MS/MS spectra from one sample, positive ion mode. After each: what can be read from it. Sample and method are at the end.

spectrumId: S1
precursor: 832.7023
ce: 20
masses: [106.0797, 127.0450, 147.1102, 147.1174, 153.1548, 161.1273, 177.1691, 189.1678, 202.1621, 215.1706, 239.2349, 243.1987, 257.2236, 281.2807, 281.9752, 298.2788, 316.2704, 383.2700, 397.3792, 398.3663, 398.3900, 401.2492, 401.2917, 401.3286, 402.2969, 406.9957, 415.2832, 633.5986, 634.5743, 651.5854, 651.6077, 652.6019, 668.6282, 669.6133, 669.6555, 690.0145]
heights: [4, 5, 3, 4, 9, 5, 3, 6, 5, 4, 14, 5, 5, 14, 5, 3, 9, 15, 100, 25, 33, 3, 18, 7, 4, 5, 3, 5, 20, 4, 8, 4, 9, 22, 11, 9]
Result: The ion is C51H94NO7+. A better scan would help confirm this. RT 377 s.

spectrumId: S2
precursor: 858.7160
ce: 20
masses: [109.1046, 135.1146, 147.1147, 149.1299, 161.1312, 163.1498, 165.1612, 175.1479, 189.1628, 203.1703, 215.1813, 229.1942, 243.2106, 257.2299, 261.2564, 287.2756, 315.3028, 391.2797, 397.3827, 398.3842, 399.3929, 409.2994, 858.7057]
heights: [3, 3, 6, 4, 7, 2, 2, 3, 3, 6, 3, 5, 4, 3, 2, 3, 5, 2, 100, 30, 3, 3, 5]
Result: Likely formula C53H92O7 ([M+NH4]+, ion C53H96NO7+). Class: Steroids and steroid derivatives. A better scan would help confirm this. Confidence 0.92. RT 377 s.
Chance of each structure for C53H92O7 [M+NH4]+: Sitoindoside II, CCCCCCCCC=CCCCCCCCC(=O)OCC1OC(OC2CCC3(C)C(=CCC4C3CCC3(C)C(C(C)CCC(CC)C(C)C)CCC43)C2)C(O)C(O)C1O, p=30%; CCCCCCCCCC=CCCCCCCCC(=O)OCC1OC(OC2CCC3(C)C(=CCC4C3CCC3(C)C(C(C)CCC(C)C(C)C)CCC43)C2)C(O)C(O)C1O, p=11%; C=C(C)C(CC)CCC(C)C1CCC2C3CC=C4CC(OC5OC(COC(=O)CCCCCCCCCCCCCCCCC)C(O)C(O)C5O)CCC4(C)C3CCC12C, p=5%; CCCCCCCCCCCCCCCCCCC(=O)OCC1OC(OC2CCC3(C)C(=CCC4C3CCC3(C)C(C(C)C=CC(C)C(C)C)CCC43)C2)C(O)C(O)C1O, p=4%; not listed, p=50%
Assigned peaks: 229.1942 = C17H25+; 243.2106 = C18H27+; 315.3028 = C23H39+; 397.3827 = C29H49+

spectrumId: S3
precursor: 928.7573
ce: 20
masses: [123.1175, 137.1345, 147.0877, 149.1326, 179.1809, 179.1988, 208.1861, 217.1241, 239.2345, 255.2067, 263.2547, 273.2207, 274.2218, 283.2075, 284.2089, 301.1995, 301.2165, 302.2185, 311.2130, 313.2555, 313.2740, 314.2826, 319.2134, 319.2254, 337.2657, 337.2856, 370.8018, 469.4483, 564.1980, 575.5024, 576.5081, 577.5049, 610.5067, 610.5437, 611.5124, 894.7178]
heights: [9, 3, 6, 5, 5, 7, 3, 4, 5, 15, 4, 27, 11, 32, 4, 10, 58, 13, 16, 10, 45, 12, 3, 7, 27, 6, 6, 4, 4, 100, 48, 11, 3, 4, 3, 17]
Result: Best ion formula, uncertain: C57H102NO8+. RT 378 s.
Assigned peaks: 123.1175 = C9H15+; 149.1326 = C11H17+; 273.2207 = C19H29O+; 301.1995 = C16H29O5+; 301.2165 = C20H29O2+; 313.2740 = C19H37O3+; 314.2826 = C22H36N+; 319.2254 = C20H31O3+; 575.5024 = C37H67O4+; 894.7178 = C56H96NO7+ (loss of CH6O)

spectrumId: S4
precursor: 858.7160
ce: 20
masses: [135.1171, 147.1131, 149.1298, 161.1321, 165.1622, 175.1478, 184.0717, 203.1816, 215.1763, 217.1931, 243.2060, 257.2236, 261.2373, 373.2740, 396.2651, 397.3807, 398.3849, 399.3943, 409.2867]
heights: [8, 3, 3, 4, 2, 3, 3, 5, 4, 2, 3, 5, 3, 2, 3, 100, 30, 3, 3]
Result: Likely formula C53H92O7 ([M+NH4]+, ion C53H96NO7+). Class: Steroids and steroid derivatives. A better scan would help confirm this. Confidence 0.92. RT 378 s.
Chance of each structure for C53H92O7 [M+NH4]+: Sitoindoside II, CCCCCCCCC=CCCCCCCCC(=O)OCC1OC(OC2CCC3(C)C(=CCC4C3CCC3(C)C(C(C)CCC(CC)C(C)C)CCC43)C2)C(O)C(O)C1O, p=30%; CCCCCCCCCC=CCCCCCCCC(=O)OCC1OC(OC2CCC3(C)C(=CCC4C3CCC3(C)C(C(C)CCC(C)C(C)C)CCC43)C2)C(O)C(O)C1O, p=11%; C=C(C)C(CC)CCC(C)C1CCC2C3CC=C4CC(OC5OC(COC(=O)CCCCCCCCCCCCCCCCC)C(O)C(O)C5O)CCC4(C)C3CCC12C, p=5%; CCCCCCCCCCCCCCCCCCC(=O)OCC1OC(OC2CCC3(C)C(=CCC4C3CCC3(C)C(C(C)C=CC(C)C(C)C)CCC43)C2)C(O)C(O)C1O, p=4%; not listed, p=50%
Assigned peaks: 135.1171 = C10H15+; 397.3807 = C29H49+

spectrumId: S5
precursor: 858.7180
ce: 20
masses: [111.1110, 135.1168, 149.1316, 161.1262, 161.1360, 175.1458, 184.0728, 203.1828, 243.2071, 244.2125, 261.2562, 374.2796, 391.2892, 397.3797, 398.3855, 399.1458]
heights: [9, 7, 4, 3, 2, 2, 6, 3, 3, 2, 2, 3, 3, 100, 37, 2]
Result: The ion is C53H96NO7+. A better scan would help confirm this. RT 379 s.

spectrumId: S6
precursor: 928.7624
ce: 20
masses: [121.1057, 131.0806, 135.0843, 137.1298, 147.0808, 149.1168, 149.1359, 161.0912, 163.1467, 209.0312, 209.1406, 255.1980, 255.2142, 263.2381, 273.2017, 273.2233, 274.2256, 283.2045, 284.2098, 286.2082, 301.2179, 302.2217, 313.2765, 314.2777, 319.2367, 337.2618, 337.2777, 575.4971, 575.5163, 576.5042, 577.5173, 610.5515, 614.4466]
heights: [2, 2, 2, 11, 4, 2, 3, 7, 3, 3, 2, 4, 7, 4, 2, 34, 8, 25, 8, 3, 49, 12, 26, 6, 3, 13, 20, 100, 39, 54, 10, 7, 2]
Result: The ion is C57H102NO8+. A better scan would help confirm this. RT 379 s.

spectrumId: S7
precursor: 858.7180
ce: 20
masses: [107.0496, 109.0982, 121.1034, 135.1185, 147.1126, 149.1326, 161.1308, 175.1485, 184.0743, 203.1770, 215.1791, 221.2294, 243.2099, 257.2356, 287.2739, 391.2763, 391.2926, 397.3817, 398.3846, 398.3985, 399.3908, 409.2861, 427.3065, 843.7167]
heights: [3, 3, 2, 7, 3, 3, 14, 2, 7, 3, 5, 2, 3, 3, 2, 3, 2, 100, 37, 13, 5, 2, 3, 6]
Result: Likely formula C53H92O7 ([M+NH4]+, ion C53H96NO7+). A better scan would help confirm this. Confidence 0.92. RT 379 s.
Chance of each structure for C53H92O7 [M+NH4]+: Sitoindoside II, CCCCCCCCC=CCCCCCCCC(=O)OCC1OC(OC2CCC3(C)C(=CCC4C3CCC3(C)C(C(C)CCC(CC)C(C)C)CCC43)C2)C(O)C(O)C1O, p=30%; CCCCCCCCCC=CCCCCCCCC(=O)OCC1OC(OC2CCC3(C)C(=CCC4C3CCC3(C)C(C(C)CCC(C)C(C)C)CCC43)C2)C(O)C(O)C1O, p=11%; C=C(C)C(CC)CCC(C)C1CCC2C3CC=C4CC(OC5OC(COC(=O)CCCCCCCCCCCCCCCCC)C(O)C(O)C5O)CCC4(C)C3CCC12C, p=5%; CCCCCCCCCCCCCCCCCCC(=O)OCC1OC(OC2CCC3(C)C(=CCC4C3CCC3(C)C(C(C)C=CC(C)C(C)C)CCC43)C2)C(O)C(O)C1O, p=4%; not listed, p=50%
Assigned peaks: 215.1791 = C16H23+; 397.3817 = C29H49+; 398.3985 = C25H52NO2+

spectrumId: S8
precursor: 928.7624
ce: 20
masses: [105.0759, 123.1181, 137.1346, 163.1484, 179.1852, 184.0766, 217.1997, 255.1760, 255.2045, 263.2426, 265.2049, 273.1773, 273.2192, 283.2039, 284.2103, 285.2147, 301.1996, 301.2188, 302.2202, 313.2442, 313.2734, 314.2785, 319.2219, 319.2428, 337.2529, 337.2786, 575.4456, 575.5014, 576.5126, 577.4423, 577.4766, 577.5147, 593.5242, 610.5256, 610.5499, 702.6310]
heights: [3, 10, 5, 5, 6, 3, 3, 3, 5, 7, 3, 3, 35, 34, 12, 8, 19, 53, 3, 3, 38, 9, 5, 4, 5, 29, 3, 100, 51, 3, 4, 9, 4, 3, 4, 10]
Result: The ion is C57H102NO8+. Class: Glycerolipids. A better scan would help confirm this. Confidence 0.93. RT 379 s.
Assigned peaks: 163.1484 = C12H19+; 301.1996 = C16H29O5+; 313.2734 = C19H37O3+; 319.2428 = C24H31+; 337.2529 = C24H33O+; 575.5014 = C37H67O4+; 576.5126 = C40H66NO+

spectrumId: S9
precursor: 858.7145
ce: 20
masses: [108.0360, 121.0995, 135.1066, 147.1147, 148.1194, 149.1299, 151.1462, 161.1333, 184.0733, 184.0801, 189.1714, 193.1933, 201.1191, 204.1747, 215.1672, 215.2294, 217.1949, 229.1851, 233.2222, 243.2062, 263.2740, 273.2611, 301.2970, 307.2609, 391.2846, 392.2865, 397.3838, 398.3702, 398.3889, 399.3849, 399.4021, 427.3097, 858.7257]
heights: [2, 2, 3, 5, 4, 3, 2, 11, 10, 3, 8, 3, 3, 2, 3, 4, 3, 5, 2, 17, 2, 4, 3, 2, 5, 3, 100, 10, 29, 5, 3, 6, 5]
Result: [M+NH4]+ of C53H92O7; a weak lead is Sitoindoside II, CCCCCCCCC=CCCCCCCCC(=O)OCC1OC(OC2CCC3(C)C(=CCC4C3CCC3(C)C(C(C)CCC(CC)C(C)C)CCC43)C2)C(O)C(O)C1O or something close to it. Class: Steroids and steroid derivatives. Confidence 0.60. RT 380 s.
Chance of each structure for C53H92O7 [M+NH4]+: Sitoindoside II, CCCCCCCCC=CCCCCCCCC(=O)OCC1OC(OC2CCC3(C)C(=CCC4C3CCC3(C)C(C(C)CCC(CC)C(C)C)CCC43)C2)C(O)C(O)C1O, p=60%; CCCCCCCCCC=CCCCCCCCC(=O)OCC1OC(OC2CCC3(C)C(=CCC4C3CCC3(C)C(C(C)CCC(C)C(C)C)CCC43)C2)C(O)C(O)C1O, p=4%; not listed, p=36%
Assigned peaks: 161.1333 = C12H17+; 391.2846 = C24H39O4+; 397.3838 = C29H49+; 399.3849 = C25H51O3+; 858.7257 = C53H96NO7+ precursor

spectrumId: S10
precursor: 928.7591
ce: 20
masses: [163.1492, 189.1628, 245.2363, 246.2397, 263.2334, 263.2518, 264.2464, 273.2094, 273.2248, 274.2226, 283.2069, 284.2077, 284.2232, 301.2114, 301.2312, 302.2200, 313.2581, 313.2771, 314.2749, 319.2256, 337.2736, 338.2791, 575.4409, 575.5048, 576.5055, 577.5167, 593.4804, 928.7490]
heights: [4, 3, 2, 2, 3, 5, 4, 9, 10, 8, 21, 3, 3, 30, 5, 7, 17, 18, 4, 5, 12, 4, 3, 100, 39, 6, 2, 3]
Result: Best ion formula, uncertain: C57H102NO8+. Confidence 0.55. RT 381 s.
Assigned peaks: 283.2069 = C20H27O+; 313.2771 = C22H35N+•; 319.2256 = C20H31O3+; 337.2736 = C21H37O3+; 575.5048 = C37H67O4+; 577.5167 = C37H69O4+

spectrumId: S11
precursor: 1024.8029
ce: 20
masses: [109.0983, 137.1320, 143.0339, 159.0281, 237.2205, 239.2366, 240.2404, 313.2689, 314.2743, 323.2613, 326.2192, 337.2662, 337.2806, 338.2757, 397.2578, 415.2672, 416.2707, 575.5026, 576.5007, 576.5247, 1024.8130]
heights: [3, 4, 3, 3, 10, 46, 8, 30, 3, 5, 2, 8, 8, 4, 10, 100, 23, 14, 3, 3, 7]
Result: [M+NH4]+ of C59H106O12; a weak lead is CCCCCC=CCC=CCCCCCCCC(=O)OCC(COC1OC(C(=O)O)C(O)C(O)C1OC(=O)CCCCCCCCCCCCCCC)OC(=O)CCCCCCCCCCCCCCC or something close to it. Class: Organooxygen compounds. Confidence 0.50. RT 382 s.
Chance of each structure for C59H106O12 [M+NH4]+: CCCCCC=CCC=CCCCCCCCC(=O)OCC(COC1OC(C(=O)O)C(O)C(O)C1OC(=O)CCCCCCCCCCCCCCC)OC(=O)CCCCCCCCCCCCCCC, p=50%; CCCCCC=CCC=CCCCCCCCC(=O)OC(COC(=O)CCCCCCCCCCCCCCC)COC1OC(C(=O)O)C(O)C(O)C1OC(=O)CCCCCCCCCCCCCCC (in silico), p=3%; not listed, p=47%
Assigned peaks: 237.2205 = C16H29O+; 239.2366 = C16H31O+; 397.2578 = C22H37O6+; 415.2672 = C22H39O7+; 575.5026 = C37H67O4+; 1024.8130 = C59H110NO12+ precursor

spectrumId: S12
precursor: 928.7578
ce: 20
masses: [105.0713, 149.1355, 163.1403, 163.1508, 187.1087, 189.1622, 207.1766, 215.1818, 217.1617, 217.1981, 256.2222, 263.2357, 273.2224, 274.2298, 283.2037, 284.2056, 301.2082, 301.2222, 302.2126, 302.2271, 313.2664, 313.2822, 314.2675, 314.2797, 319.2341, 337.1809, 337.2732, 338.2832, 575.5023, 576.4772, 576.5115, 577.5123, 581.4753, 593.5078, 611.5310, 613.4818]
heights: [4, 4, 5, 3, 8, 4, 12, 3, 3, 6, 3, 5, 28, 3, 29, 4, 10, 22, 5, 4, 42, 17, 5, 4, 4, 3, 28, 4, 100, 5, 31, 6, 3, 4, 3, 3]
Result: Best ion formula, uncertain: C57H102NO8+. RT 382 s.
Assigned peaks: 263.2357 = C18H31O+; 273.2224 = C19H29O+; 302.2126 = C19H28NO2+; 337.2732 = C21H37O3+; 338.2832 = C24H36N+; 575.5023 = C37H67O4+

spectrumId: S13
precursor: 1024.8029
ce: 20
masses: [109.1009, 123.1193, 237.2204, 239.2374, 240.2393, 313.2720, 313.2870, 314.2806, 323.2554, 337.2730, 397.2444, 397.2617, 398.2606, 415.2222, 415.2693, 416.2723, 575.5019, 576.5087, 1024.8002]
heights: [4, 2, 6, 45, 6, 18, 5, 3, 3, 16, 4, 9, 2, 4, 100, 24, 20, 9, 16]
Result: [M+NH4]+ of C59H106O12; a weak lead is CCCCCC=CCC=CCCCCCCCC(=O)OCC(COC1OC(C(=O)O)C(O)C(O)C1OC(=O)CCCCCCCCCCCCCCC)OC(=O)CCCCCCCCCCCCCCC or something close to it. Confidence 0.50. RT 382 s.
Chance of each structure for C59H106O12 [M+NH4]+: CCCCCC=CCC=CCCCCCCCC(=O)OCC(COC1OC(C(=O)O)C(O)C(O)C1OC(=O)CCCCCCCCCCCCCCC)OC(=O)CCCCCCCCCCCCCCC, p=50%; CCCCCC=CCC=CCCCCCCCC(=O)OC(COC(=O)CCCCCCCCCCCCCCC)COC1OC(C(=O)O)C(O)C(O)C1OC(=O)CCCCCCCCCCCCCCC (in silico), p=3%; not listed, p=47%
Assigned peaks: 237.2204 = C16H29O+; 239.2374 = C16H31O+; 313.2720 = C19H37O3+; 337.2730 = C21H37O3+; 397.2444 = C18H37O9+; 415.2693 = C22H39O7+; 575.5019 = C37H67O4+; 1024.8002 = C59H110NO12+ precursor

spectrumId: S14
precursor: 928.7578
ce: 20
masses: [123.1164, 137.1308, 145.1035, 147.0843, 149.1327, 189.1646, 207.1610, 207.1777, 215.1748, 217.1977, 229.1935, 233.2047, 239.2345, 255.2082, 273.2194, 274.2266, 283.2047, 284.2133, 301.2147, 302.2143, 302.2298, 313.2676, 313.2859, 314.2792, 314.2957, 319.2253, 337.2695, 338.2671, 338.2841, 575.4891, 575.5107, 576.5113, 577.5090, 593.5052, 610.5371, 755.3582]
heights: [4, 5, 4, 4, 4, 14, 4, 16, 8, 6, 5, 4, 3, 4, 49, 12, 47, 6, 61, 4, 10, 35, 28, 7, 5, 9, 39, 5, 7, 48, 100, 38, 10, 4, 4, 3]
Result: The ion is C57H102NO8+. A better scan would help confirm this. Confidence 0.93. RT 382 s.
Assigned peaks: 123.1164 = C9H15+; 189.1646 = C14H21+; 283.2047 = C20H27O+; 301.2147 = C20H29O2+; 319.2253 = C20H31O3+; 338.2671 = C20H36NO3+; 338.2841 = C24H36N+; 575.4891 = C33H67O7+; 610.5371 = C37H72NO5+

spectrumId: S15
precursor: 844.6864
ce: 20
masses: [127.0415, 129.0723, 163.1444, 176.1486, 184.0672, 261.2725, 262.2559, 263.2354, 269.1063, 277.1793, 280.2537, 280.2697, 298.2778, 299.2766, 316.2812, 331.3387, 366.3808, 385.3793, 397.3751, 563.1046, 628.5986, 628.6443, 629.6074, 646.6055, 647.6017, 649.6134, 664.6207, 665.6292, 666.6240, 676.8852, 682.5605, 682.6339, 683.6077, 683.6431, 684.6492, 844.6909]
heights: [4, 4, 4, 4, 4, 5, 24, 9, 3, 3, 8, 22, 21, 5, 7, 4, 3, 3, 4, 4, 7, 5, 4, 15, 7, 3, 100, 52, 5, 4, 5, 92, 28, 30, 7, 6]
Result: Tentatively the lipid HexCer 42:1;O4 (C48H93NO10, [M+H]+). Confidence 0.64. RT 382 s.
Assigned peaks: 629.6074 = C39H81O5+; 646.6055 = C46H78O+•; 664.6207 = C42H82NO4+; 682.5605 = C40H76NO7+; 682.6339 = C42H84NO5+; 844.6909 = C48H94NO10+ precursor

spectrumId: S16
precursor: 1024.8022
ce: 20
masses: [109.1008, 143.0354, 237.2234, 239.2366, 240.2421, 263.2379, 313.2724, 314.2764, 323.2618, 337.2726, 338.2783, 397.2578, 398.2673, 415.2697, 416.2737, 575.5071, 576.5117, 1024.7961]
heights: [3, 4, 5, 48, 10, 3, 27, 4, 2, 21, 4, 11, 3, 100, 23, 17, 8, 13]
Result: [M+NH4]+ of C59H106O12; a weak lead is CCCCCC=CCC=CCCCCCCCC(=O)OCC(COC1OC(C(=O)O)C(O)C(O)C1OC(=O)CCCCCCCCCCCCCCC)OC(=O)CCCCCCCCCCCCCCC or something close to it. Confidence 0.51. RT 383 s.
Chance of each structure for C59H106O12 [M+NH4]+: CCCCCC=CCC=CCCCCCCCC(=O)OCC(COC1OC(C(=O)O)C(O)C(O)C1OC(=O)CCCCCCCCCCCCCCC)OC(=O)CCCCCCCCCCCCCCC, p=51%; CCCCCC=CCC=CCCCCCCCC(=O)OC(COC(=O)CCCCCCCCCCCCCCC)COC1OC(C(=O)O)C(O)C(O)C1OC(=O)CCCCCCCCCCCCCCC (in silico), p=3%; not listed, p=46%
Assigned peaks: 239.2366 = C16H31O+; 313.2724 = C19H37O3+; 337.2726 = C21H37O3+; 397.2578 = C22H37O6+; 415.2697 = C22H39O7+; 1024.7961 = C59H110NO12+ precursor

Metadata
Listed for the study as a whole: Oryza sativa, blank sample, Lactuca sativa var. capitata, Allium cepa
MS platform: Waters Xevo G2 Q-Tof
This injection: organism: Zingiber mioga; tissue: spike inflorescence
Project: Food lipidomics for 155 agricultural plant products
